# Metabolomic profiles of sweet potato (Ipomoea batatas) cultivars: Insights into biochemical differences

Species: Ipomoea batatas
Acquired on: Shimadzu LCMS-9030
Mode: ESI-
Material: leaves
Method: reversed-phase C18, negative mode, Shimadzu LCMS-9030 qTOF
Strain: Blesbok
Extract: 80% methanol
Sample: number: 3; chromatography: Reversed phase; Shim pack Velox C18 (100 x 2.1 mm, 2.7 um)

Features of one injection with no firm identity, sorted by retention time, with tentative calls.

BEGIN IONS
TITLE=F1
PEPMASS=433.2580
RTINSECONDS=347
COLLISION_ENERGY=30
145.0286 999 C9H5O2-
287.2230 416 C16H31O4-
END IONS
The ion is C25H37O6-. A better scan would help confirm this. Estimated probability 0.91.

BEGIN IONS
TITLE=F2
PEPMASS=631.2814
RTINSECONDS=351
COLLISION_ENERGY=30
161.0228 256
587.2882 999 C32H43O10- (CO2 lost)
END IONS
Tentative composition C33H43O12-. Estimated probability 0.67.

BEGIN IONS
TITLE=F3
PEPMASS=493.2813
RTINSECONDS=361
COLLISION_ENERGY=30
134.0368 254 C8H6O2-•
429.2288 385 C25H33O6- (C2H8O2 lost)
461.2557 999 C26H37O7- (CH4O lost)
END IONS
Ion C27H41O8-, likely [M-H]- of C27H42O8; structure open. Estimated probability 0.70.

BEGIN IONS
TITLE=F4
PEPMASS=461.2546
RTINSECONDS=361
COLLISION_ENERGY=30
134.0356 590
135.0454 641 C8H7O2-
175.0403 724 C10H7O3-
179.0350 515 C9H7O4-
293.2118 999 C18H29O3-
461.2541 691 C26H37O7- (precursor)
END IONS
Tentative composition C26H37O7-. Estimated probability 0.51.

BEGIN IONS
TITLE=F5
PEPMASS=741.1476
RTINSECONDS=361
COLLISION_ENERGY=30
121.0290 277 C7H5O2-
148.0100 82
165.0186 999 C8H5O4-
292.3154 82
357.0604 178 C18H13O8-
END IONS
Tentatively O=C(O)c1ccc(C(=O)OCCOC(=O)c2ccc(C(=O)OCCOC(=O)c3ccc(C(=O)OCCOC(=O)c4ccc(C(=O)O)cc4)cc3)cc2)cc1 (C38H30O16, [M-H]-). A better scan would help confirm this. Estimated probability 0.51.
Structure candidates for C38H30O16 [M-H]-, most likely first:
- 51% O=C(O)c1ccc(C(=O)OCCOC(=O)c2ccc(C(=O)OCCOC(=O)c3ccc(C(=O)OCCOC(=O)c4ccc(C(=O)O)cc4)cc3)cc2)cc1
- 49% none of these

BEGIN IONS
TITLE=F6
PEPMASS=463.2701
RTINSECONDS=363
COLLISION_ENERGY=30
134.0370 227 C8H6O2-•
135.0438 645
161.0233 418 C9H5O3-
175.0383 197
179.0342 302 C9H7O4-
193.0505 213 C10H9O4-
431.2446 321 C25H35O6- (CH4O lost)
463.2708 999 C26H39O7- (precursor)
END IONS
Tentative composition C26H39O7-. A better scan would help confirm this. Estimated probability 0.80.

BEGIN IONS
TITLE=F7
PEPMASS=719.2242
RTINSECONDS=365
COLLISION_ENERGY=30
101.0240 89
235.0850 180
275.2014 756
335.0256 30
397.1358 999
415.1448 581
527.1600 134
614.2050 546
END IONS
Candidate ion formulas, none certain: C34H40ClN2O13- (100% of fragment height). Small ions: 101.0240 C4H5O3-. The spectrum may be mixed.

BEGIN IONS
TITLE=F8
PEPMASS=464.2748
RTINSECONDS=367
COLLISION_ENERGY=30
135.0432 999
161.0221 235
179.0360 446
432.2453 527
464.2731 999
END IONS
Tentative composition C26H39O7-. The selected precursor is its M+1 isotope peak.

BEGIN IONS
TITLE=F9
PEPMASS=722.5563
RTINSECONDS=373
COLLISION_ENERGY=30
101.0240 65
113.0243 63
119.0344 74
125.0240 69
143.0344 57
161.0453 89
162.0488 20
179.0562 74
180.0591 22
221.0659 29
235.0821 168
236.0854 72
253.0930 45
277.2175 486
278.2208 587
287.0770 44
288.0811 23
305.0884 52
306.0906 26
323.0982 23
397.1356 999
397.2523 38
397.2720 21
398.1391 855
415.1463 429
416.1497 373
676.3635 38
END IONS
Small ions: 113.0243 C5H5O3-, 101.0240 C4H5O3-. The spectrum may be mixed.

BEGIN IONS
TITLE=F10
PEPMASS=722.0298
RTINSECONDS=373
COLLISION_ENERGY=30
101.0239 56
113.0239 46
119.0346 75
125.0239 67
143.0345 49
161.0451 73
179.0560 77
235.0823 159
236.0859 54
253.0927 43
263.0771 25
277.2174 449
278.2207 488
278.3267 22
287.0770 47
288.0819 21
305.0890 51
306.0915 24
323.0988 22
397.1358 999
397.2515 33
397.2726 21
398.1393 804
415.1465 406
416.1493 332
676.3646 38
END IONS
Reads as multiply charged ion. Another ion of the same compound would help confirm this. Estimated probability 0.90. The spectrum may be mixed.

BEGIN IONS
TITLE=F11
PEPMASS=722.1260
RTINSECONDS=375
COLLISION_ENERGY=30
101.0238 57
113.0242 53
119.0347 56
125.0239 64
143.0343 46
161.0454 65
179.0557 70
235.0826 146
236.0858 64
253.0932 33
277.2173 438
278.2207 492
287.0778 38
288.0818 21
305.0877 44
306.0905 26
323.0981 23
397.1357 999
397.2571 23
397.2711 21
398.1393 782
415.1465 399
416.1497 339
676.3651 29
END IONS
Reads as multiply charged ion. Another ion of the same compound would help confirm this. Estimated probability 0.90. The spectrum may be mixed.

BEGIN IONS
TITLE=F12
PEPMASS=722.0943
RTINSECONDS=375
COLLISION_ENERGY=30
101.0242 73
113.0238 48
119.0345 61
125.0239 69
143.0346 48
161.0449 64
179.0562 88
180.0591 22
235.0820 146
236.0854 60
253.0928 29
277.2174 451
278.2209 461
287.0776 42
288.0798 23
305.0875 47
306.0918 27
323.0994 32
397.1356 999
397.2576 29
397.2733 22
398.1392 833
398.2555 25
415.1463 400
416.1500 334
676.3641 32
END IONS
Reads as multiply charged ion. Another ion of the same compound would help confirm this. Estimated probability 0.90. The spectrum may be mixed.

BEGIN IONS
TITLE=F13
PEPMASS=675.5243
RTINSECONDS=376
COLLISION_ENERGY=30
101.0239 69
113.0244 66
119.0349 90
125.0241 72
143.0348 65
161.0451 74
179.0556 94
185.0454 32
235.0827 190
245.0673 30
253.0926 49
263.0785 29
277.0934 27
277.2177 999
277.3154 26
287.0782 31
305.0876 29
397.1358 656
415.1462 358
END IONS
Small ions: 113.0244 C5H5O3-, 101.0239 C4H5O3-. The spectrum may be mixed.

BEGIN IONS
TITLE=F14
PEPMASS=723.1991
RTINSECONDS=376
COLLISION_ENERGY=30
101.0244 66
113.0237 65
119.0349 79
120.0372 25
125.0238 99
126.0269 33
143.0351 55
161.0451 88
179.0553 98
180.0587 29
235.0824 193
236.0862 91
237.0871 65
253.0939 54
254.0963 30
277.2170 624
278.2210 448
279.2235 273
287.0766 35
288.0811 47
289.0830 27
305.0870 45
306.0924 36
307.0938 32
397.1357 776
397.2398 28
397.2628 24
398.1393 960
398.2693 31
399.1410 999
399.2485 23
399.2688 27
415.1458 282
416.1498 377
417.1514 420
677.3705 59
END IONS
Small ions: 113.0237 C5H5O3-, 101.0244 C4H5O3-. The spectrum may be mixed.

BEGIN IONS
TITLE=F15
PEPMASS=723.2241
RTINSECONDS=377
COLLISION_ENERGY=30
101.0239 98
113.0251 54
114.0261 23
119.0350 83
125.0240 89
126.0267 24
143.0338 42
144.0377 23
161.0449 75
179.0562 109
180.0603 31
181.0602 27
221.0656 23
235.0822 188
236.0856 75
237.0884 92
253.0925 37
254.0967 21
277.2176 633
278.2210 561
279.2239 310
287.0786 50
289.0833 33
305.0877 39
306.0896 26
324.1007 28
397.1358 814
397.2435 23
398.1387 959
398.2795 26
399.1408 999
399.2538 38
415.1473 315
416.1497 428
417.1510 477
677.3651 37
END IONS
Small ions: 119.0350 C4H7O4-, 101.0239 C4H5O3-. The spectrum may be mixed.

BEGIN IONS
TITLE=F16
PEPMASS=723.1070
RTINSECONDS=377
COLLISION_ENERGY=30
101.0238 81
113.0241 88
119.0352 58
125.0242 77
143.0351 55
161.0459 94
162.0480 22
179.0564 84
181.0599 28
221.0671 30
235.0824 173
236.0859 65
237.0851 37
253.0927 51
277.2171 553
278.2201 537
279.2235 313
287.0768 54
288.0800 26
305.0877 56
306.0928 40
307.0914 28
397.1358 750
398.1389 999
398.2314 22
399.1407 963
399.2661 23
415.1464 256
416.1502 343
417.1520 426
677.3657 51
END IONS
Small ions: 125.0242 C6H5O3-, 113.0241 C5H5O3-, 101.0238 C4H5O3-. The spectrum may be mixed.
